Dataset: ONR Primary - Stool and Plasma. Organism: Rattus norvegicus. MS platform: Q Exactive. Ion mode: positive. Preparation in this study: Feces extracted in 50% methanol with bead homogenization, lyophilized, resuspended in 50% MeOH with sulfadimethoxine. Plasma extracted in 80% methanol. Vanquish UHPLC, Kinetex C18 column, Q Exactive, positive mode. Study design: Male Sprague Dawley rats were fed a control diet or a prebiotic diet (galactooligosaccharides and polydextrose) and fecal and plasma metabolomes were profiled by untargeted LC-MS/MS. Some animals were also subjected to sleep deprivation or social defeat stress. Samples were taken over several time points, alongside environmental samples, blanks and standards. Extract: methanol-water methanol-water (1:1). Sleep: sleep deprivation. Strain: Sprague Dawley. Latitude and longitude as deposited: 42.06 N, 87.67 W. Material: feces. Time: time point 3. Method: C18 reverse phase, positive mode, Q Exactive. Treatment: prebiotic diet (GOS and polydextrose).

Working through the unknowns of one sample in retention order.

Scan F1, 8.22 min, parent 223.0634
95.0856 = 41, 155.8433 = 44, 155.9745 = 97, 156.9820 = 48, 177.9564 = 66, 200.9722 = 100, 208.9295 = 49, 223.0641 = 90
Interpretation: Reads as inorganic or metal-containing ion.

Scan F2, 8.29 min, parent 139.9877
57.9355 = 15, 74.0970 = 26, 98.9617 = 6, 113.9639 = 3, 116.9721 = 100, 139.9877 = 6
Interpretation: Reads as inorganic or metal-containing ion.

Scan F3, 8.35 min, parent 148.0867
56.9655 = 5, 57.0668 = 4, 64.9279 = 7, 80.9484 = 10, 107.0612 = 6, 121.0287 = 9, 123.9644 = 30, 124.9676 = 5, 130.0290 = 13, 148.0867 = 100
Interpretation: Best ion formula, uncertain: C8H10N3+.

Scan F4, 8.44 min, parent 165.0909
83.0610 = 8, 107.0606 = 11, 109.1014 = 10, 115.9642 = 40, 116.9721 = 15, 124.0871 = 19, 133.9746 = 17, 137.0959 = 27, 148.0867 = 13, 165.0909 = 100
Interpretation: Best ion formula, uncertain: C10H13O2+.

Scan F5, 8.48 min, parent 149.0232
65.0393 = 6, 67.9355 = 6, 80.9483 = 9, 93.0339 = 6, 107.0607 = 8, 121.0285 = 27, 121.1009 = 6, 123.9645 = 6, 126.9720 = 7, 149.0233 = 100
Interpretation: Composition C8H5O3+; not identified further.

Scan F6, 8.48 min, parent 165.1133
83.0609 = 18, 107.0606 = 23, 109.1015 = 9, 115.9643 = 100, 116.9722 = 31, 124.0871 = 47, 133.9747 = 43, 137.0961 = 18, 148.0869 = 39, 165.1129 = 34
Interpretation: Best ion formula, uncertain: C8H13N4+.

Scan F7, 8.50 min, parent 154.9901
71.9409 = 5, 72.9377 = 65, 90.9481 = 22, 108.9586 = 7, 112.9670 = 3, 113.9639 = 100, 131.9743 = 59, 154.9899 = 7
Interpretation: Reads as inorganic or metal-containing ion.

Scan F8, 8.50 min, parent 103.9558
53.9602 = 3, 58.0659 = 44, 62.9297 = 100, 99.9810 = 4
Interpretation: Reads as inorganic or metal-containing ion. This scan alone may not settle the call.
